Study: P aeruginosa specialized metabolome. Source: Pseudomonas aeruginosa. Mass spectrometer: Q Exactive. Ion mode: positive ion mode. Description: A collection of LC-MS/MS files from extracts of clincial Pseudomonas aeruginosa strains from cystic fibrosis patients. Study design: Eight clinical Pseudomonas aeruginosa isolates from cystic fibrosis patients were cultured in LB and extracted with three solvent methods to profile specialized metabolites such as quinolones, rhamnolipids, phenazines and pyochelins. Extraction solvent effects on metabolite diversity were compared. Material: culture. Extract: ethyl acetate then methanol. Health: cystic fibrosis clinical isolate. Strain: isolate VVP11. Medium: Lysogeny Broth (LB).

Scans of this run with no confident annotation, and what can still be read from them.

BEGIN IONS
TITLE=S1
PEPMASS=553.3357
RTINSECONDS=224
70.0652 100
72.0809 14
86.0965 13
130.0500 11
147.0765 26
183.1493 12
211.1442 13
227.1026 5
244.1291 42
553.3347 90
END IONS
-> [M+H]+ of C26H44N6O7; a weak lead is CC(C)CC(N)C(=O)N1CCCC1C(=O)NC(C(=O)N1CCCC1C(=O)NC(CCC(N)=O)C(=O)O)C(C)C or something close to it. Confidence 0.54.
Chance of each structure for C26H44N6O7 [M+H]+: CC(C)CC(N)C(=O)N1CCCC1C(=O)NC(C(=O)N1CCCC1C(=O)NC(CCC(N)=O)C(=O)O)C(C)C (54%); not listed (46%)
Peaks: 70.0652 C4H8N+; 72.0809 C4H10N+; 86.0965 C5H12N+; 130.0500 C5H8NO3+; 147.0765 C5H11N2O3+; 183.1493 C10H19N2O+; 211.1442 C11H19N2O2+; 227.1026 C10H15N2O4+; 244.1291 C10H18N3O4+; 553.3347 C26H45N6O7+ precursor

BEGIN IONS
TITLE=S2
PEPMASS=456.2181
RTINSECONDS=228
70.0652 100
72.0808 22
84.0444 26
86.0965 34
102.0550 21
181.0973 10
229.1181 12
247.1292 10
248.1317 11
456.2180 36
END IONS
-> Ion formula probably C20H31N4O8+. The selected precursor is its M+1 isotope peak. Confidence 0.71.

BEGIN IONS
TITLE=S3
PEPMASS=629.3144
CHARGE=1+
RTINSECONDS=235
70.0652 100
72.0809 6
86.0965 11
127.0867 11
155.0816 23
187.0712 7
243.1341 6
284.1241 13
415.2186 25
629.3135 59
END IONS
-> Ion C27H45N6O11+, likely [M+H]+ of C27H44N6O11; structure open. Confidence 0.77.
Peaks: 70.0652 C4H8N+; 72.0809 C4H10N+; 86.0965 C5H12N+; 127.0867 C6H11N2O+; 155.0816 C7H11N2O2+; 187.0712 C7H11N2O4+; 243.1341 C11H19N2O4+; 284.1241 C12H18N3O5+; 629.3135 C27H45N6O11+ precursor

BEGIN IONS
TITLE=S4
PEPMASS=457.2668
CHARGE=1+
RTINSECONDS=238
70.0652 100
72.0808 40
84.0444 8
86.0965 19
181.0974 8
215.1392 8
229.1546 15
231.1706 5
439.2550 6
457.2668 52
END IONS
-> Ion C21H37N4O7+, likely [M+H]+ of C21H36N4O7; structure open. Confidence 0.86.
Peaks: 70.0652 C4H8N+; 72.0808 C4H10N+; 84.0444 C4H6NO+; 86.0965 C5H12N+; 181.0974 C9H13N2O2+; 215.1392 C10H19N2O3+; 229.1546 C11H21N2O3+; 231.1706 C11H23N2O3+; 439.2550 C21H35N4O6+ (loss of H2O); 457.2668 C21H37N4O7+ precursor

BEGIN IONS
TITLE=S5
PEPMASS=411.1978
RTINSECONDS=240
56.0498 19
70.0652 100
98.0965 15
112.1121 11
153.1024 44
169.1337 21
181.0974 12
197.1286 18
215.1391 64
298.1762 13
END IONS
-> Low-mass fragments fit 169.1337 C9H17N2O+, 153.1024 C8H13N2O+, 112.1121 C7H14N+, 98.0965 C6H12N+, 70.0652 C4H8N+, 56.0498 C3H6N+. Often a marker: 70.0652 (proline immonium); isomers are possible. Formula candidates: C16H31N2O10+ (score 0.43, explains 90%). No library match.

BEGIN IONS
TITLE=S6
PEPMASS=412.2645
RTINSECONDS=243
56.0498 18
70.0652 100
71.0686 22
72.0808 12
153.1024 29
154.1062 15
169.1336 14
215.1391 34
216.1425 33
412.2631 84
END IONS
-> Ion formula probably C20H35N4O5+. The selected precursor is its M+1 isotope peak. Confidence 0.83.

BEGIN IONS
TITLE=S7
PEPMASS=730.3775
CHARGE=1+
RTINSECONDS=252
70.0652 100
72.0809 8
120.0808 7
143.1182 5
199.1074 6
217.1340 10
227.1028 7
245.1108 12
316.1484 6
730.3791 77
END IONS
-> Ion C35H52N7O10+, likely [M+H]+ of C35H51N7O10; structure open. Likely class: Carboxylic acids and derivatives. This scan alone may not settle the call. Confidence 0.86.
Chance of each structure for C35H51N7O10 [M+H]+: CC(C)CC(NC(=O)CN)C(=O)NC(C)C(=O)N1CCCC1C(=O)NC(Cc1ccccc1)C(=O)N1CCCC1C(=O)NC(CCC(=O)O)C(=O)O (in silico) (12%); not listed (88%)
Peaks: 70.0652 C4H8N+; 72.0809 C4H10N+; 120.0808 C8H10N+; 143.1182 C7H15N2O+; 199.1074 C9H15N2O3+; 217.1340 C13H17N2O+; 227.1028 C10H15N2O4+; 245.1108 C8H15N5O4+•; 730.3791 C35H52N7O10+ precursor

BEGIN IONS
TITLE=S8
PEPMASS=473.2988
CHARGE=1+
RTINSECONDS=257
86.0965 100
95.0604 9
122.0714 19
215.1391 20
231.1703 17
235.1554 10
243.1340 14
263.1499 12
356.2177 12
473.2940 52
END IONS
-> Low-mass fragments fit 122.0714 C6H8N3+, 95.0604 C5H7N2+, 86.0965 C5H12N+. Often a marker: 86.0965 (leucine or isoleucine immonium); isomers are possible. No formula scored well. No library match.

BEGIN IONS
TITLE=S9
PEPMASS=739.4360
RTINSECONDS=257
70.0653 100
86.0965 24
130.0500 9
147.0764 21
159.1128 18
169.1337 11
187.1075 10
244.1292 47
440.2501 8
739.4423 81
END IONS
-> Low-mass fragments fit 169.1337 C9H17N2O+, 159.1128 C7H15N2O2+, 147.0764 C5H11N2O3+, 130.0500 C5H8NO3+, 86.0965 C5H12N+, 70.0653 C4H8N+. Often a marker: 86.0965 (leucine or isoleucine immonium), 70.0653 (proline immonium); isomers are possible. Formula candidates: C42H63N2O7S+ (score 0.13, explains 97%). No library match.

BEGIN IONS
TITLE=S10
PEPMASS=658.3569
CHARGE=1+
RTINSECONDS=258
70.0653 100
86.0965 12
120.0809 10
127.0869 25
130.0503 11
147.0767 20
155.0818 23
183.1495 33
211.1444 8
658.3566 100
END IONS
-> Ion C32H48N7O8+, likely [M+H]+ of C32H47N7O8; structure open. Confidence 0.80.
Peaks: 70.0653 C4H8N+; 86.0965 C5H12N+; 120.0809 C8H10N+; 127.0869 C6H11N2O+; 130.0503 C5H8NO3+; 147.0767 C5H11N2O3+; 155.0818 C7H11N2O2+; 183.1495 C10H19N2O+; 211.1444 C11H19N2O2+; 658.3566 C32H48N7O8+ precursor

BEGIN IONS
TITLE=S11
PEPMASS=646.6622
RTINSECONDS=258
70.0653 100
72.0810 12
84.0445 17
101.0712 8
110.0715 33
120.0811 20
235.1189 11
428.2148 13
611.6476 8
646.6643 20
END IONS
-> Low-mass fragments fit 120.0811 C8H10N+, 110.0715 C5H8N3+, 101.0712 C4H9N2O+, 84.0445 C4H6NO+, 72.0810 C4H10N+, 70.0653 C4H8N+. Often a marker: 120.0811 (phenylalanine immonium), 110.0715 (histidine immonium), 84.0445 (glutamate or glutamine fragment); isomers are possible. Formula candidates: C42H84N3O+ (score 0.31, explains 60%). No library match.

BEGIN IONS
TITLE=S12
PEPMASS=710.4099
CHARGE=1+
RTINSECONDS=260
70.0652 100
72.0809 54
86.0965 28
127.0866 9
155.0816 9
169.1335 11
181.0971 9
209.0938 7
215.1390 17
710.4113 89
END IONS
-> [M+H]+ of C33H55N7O10; probably CC(C)CC(NC(=O)C(NC(=O)C1CCCN1C(=O)C(N)CCC(=O)O)C(C)C)C(=O)NCC(=O)N1CCCC1C(=O)NC(C(=O)O)C(C)C or a near isomer. Confidence 0.73.
Chance of each structure for C33H55N7O10 [M+H]+: CC(C)CC(NC(=O)C(NC(=O)C1CCCN1C(=O)C(N)CCC(=O)O)C(C)C)C(=O)NCC(=O)N1CCCC1C(=O)NC(C(=O)O)C(C)C (73%); not listed (27%)
Peaks: 70.0652 C4H8N+; 72.0809 C4H10N+; 86.0965 C5H12N+; 127.0866 C6H11N2O+; 155.0816 C7H11N2O2+; 169.1335 C9H17N2O+; 181.0971 C9H13N2O2+; 215.1390 C10H19N2O3+; 710.4113 C33H56N7O10+ precursor

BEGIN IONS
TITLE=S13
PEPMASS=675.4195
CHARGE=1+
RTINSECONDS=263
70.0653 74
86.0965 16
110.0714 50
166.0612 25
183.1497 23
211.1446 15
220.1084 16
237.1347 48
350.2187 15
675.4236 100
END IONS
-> Low-mass fragments fit 110.0714 C5H8N3+, 86.0965 C5H12N+, 70.0653 C4H8N+. Often a marker: 110.0714 (histidine immonium), 86.0965 (leucine or isoleucine immonium), 70.0653 (proline immonium); isomers are possible. No formula scored well. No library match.

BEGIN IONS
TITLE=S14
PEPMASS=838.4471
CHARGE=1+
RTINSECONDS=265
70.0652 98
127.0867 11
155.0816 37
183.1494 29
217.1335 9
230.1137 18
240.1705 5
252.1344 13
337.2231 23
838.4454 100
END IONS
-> [M+H]+ of C41H59N9O10; a weak lead is CCC(C)C(NC(=O)C1CCCN1C(=O)CNC(=O)C1CCCN1C(=O)C(Cc1ccccc1)NC(=O)C1CCCN1)C(=O)N1CCCC1C(=O)NC(CC(N)=O)C(=O)O or something close to it. Confidence 0.51.
Chance of each structure for C41H59N9O10 [M+H]+: CCC(C)C(NC(=O)C1CCCN1C(=O)CNC(=O)C1CCCN1C(=O)C(Cc1ccccc1)NC(=O)C1CCCN1)C(=O)N1CCCC1C(=O)NC(CC(N)=O)C(=O)O (42%); CC(C)CC(NC(=O)C1CCCN1C(=O)CNC(=O)C1CCCN1C(=O)C(Cc1ccccc1)NC(=O)C1CCCN1)C(=O)N1CCCC1C(=O)NC(CC(N)=O)C(=O)O (in silico) (3%); not listed (55%)
Peaks: 70.0652 C4H8N+; 127.0867 C6H11N2O+; 155.0816 C7H11N2O2+; 183.1494 C10H19N2O+; 217.1335 C13H17N2O+; 230.1137 C9H16N3O4+; 240.1705 C12H22N3O2+; 252.1344 C12H18N3O3+; 838.4454 C41H60N9O10+ precursor

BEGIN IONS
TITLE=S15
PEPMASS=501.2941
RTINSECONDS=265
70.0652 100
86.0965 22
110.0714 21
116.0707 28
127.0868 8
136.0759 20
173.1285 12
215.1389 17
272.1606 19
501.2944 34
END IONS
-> Low-mass fragments fit 173.1285 C8H17N2O2+, 136.0759 C8H10NO+, 127.0868 C6H11N2O+, 116.0707 C5H10NO2+, 110.0714 C5H8N3+, 86.0965 C5H12N+, 70.0652 C4H8N+. Often a marker: 136.0759 (tyrosine immonium), 110.0714 (histidine immonium), 86.0965 (leucine or isoleucine immonium); isomers are possible. No formula scored well. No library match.

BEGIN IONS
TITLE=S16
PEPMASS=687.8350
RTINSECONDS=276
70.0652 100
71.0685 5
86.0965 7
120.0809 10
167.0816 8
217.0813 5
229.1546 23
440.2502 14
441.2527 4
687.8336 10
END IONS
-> Low-mass fragments fit 167.0816 C8H11N2O2+, 120.0809 C8H10N+, 86.0965 C5H12N+, 70.0652 C4H8N+. Often a marker: 70.0652 (proline immonium); isomers are possible. No formula scored well. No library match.

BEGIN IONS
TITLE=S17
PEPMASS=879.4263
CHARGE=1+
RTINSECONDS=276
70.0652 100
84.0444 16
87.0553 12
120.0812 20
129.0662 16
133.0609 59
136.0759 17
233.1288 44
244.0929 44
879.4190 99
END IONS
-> Low-mass fragments fit 136.0759 C8H10NO+, 129.0662 C5H9N2O2+, 120.0812 C8H10N+, 87.0553 C3H7N2O+, 84.0444 C4H6NO+, 70.0652 C4H8N+. Often a marker: 136.0759 (tyrosine immonium), 120.0812 (phenylalanine immonium), 84.0444 (glutamate or glutamine fragment); isomers are possible. No formula scored well. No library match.

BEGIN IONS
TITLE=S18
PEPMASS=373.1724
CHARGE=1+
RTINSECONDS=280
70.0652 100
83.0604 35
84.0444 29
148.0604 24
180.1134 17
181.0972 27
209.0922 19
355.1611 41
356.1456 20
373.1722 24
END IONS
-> [M+H]+ of C15H24N4O7; a weak lead is Gln-Pro-Glu, NC(=O)CCC(N)C(=O)N1CCCC1C(=O)NC(CCC(=O)O)C(=O)O or something close to it. Confidence 0.50.
Chance of each structure for C15H24N4O7 [M+H]+: Gln-Pro-Glu, NC(=O)CCC(N)C(=O)N1CCCC1C(=O)NC(CCC(=O)O)C(=O)O (37%); not listed (63%)
Peaks: 70.0652 C4H8N+; 83.0604 C4H7N2+; 84.0444 C4H6NO+; 148.0604 C5H10NO4+; 180.1134 C9H14N3O+ (loss of C6H11NO6); 181.0972 C9H13N2O2+ (loss of C6H12N2O5); 209.0922 C10H13N2O3+ (loss of C5H12N2O4); 355.1611 C15H23N4O6+ (loss of H2O); 356.1456 C15H22N3O7+ (loss of NH3); 373.1722 C15H25N4O7+ precursor

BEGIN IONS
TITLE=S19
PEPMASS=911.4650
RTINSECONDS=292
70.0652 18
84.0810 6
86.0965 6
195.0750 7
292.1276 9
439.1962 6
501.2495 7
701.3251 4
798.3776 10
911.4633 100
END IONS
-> [M+Na]+ of C46H64N8O10; a weak lead is CCC(C)C(NC(=O)C1CCCN1C(=O)CNC(=O)C1CCCN1C(=O)C(Cc1ccccc1)NC(=O)C1CCCN1C(=O)C(Cc1ccc(O)cc1)NC(=O)C(N)C(C)C)C(=O)O or something close to it. Another ion of the same compound would help confirm this. Confidence 0.51.
Peaks: 70.0652 C4H8N+; 84.0810 C5H10N+; 86.0965 C5H12N+; 798.3776 C40H53N7NaO9+ (loss of C6H11NO); 911.4633 C46H64N8NaO10+ precursor

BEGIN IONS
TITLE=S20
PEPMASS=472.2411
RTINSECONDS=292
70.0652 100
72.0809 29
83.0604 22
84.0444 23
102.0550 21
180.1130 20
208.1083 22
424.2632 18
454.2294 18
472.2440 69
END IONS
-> Mass differences fit H2O to 454.2294. Formula candidates: C20H34N5O8+ (score 0.73, explains 88%). The first would be C20H33N5O8 as [M+H]+. If C20H34N5O8+: fragments: 454.2294 C20H32N5O7+, 208.1083 C10H14N3O2+, 180.1130 C9H14N3O+, 102.0550 C4H8NO2+, 84.0444 C4H6NO+, 83.0604 C4H7N2+, 72.0809 C4H10N+, 70.0652 C4H8N+. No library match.

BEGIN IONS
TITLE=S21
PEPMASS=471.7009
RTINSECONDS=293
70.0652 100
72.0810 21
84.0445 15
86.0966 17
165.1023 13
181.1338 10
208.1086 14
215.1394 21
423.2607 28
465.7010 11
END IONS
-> Low-mass fragments fit 165.1023 C9H13N2O+, 86.0966 C5H12N+, 84.0445 C4H6NO+, 72.0810 C4H10N+, 70.0652 C4H8N+. Often a marker: 86.0966 (leucine or isoleucine immonium), 84.0445 (glutamate or glutamine fragment), 70.0652 (proline immonium); isomers are possible. No formula scored well. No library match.

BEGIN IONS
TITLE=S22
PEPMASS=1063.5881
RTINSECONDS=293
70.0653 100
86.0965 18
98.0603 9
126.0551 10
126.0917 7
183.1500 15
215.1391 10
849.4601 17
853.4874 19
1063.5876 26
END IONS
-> Low-mass fragments fit 126.0917 C7H12NO+, 126.0551 C6H8NO2+, 98.0603 C5H8NO+, 86.0965 C5H12N+, 70.0653 C4H8N+. Often a marker: 86.0965 (leucine or isoleucine immonium), 70.0653 (proline immonium); isomers are possible. No formula scored well. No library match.

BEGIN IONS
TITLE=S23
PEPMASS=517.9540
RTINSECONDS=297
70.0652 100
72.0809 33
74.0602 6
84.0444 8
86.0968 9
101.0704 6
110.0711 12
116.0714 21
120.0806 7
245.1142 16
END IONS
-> Low-mass fragments fit 120.0806 C8H10N+, 116.0714 C5H10NO2+, 110.0711 C5H8N3+, 101.0704 C4H9N2O+, 86.0968 C5H12N+, 84.0444 C4H6NO+, 74.0602 C3H8NO+, 72.0809 C4H10N+, 70.0652 C4H8N+. Often a marker: 70.0652 (proline immonium); isomers are possible. No formula scored well. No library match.

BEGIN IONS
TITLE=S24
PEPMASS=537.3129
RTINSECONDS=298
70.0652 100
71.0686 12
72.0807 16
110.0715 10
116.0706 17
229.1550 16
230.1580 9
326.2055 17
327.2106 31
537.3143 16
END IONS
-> Ion C26H42N5O7+, likely [M+H]+ of C26H41N5O7; structure open. The selected precursor is its M+1 isotope peak. Confidence 0.86.

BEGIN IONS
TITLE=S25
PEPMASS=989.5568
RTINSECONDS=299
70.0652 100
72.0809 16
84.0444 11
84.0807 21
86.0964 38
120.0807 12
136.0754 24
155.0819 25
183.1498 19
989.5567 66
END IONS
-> Ion C51H74N9O11+, likely [M+H]+ of C51H73N9O11; structure open. The selected precursor is its M+1 isotope peak. Confidence 0.76.

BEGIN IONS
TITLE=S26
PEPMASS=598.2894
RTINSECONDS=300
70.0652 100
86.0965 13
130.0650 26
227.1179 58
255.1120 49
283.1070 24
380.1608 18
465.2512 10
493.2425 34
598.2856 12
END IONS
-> Low-mass fragments fit 130.0650 C9H8N+, 86.0965 C5H12N+, 70.0652 C4H8N+. Often a marker: 130.0650 (indole methylene), 70.0652 (proline immonium); isomers are possible. No formula scored well. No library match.

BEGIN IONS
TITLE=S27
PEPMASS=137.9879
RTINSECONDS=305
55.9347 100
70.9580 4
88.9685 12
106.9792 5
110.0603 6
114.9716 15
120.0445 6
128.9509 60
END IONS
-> Reads as inorganic or metal-containing ion. Confidence 0.80.

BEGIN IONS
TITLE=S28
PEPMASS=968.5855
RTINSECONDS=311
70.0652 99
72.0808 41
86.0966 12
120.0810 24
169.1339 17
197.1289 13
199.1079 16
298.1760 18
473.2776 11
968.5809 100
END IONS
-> Ion C49H78N9O11+, likely [M+H]+ of C49H77N9O11; structure open. Confidence 0.86.
Chance of each structure for C49H77N9O11 [M+H]+: CC(C)CC(NC(=O)C(Cc1ccccc1)NC(=O)C1CCCN1C(=O)C1CCCN1C(=O)C(NC(=O)C(NC(=O)C(NC(=O)C1CCCN1C(=O)C(N)C(C)O)C(C)C)C(C)C)C(C)C)C(=O)O (14%); not listed (86%)
Peaks: 70.0652 C4H8N+; 72.0808 C4H10N+; 86.0966 C5H12N+; 120.0810 C8H10N+; 169.1339 C9H17N2O+; 197.1289 C10H17N2O2+; 199.1079 C9H15N2O3+; 298.1760 C14H24N3O4+; 968.5809 C49H78N9O11+ precursor

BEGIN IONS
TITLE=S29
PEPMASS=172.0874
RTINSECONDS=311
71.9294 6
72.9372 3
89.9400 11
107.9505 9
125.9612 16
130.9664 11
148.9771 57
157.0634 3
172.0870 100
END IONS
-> Reads as inorganic or metal-containing ion. Confidence 0.80.

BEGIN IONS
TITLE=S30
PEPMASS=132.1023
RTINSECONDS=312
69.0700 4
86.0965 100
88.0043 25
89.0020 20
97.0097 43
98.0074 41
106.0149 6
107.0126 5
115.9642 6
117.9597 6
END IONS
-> Ion C6H14NO2+, likely [M+H]+ of C6H13NO2; structure open. Much of the strong signal is not assigned to this ion.

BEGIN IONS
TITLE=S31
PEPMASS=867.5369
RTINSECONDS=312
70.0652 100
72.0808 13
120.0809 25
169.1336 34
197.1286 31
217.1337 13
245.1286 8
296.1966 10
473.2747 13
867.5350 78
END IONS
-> Ion C45H71N8O9+, likely [M+H]+ of C45H70N8O9; structure open. Confidence 0.85.
Peaks: 70.0652 C4H8N+; 72.0808 C4H10N+; 120.0809 C8H10N+; 169.1336 C9H17N2O+; 197.1286 C10H17N2O2+; 217.1337 C13H17N2O+; 245.1286 C14H17N2O2+; 296.1966 C15H26N3O3+; 867.5350 C45H71N8O9+ precursor

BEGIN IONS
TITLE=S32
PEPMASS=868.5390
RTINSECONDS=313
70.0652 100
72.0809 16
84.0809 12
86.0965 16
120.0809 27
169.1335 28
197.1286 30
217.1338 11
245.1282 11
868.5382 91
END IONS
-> Ion C45H71N8O9+, likely [M+H]+ of C45H70N8O9; structure open. The selected precursor is its M+1 isotope peak. Confidence 0.78.

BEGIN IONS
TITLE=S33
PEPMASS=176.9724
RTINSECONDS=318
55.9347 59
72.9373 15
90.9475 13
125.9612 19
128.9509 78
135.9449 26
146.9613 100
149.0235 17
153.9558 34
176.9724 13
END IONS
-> Reads as inorganic or metal-containing ion. Confidence 0.80.

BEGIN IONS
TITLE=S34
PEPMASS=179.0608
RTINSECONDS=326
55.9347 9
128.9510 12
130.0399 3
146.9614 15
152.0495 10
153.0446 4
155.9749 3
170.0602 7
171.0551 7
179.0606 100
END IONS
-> The ion is C12H7N2+. Possibly formed in the source.
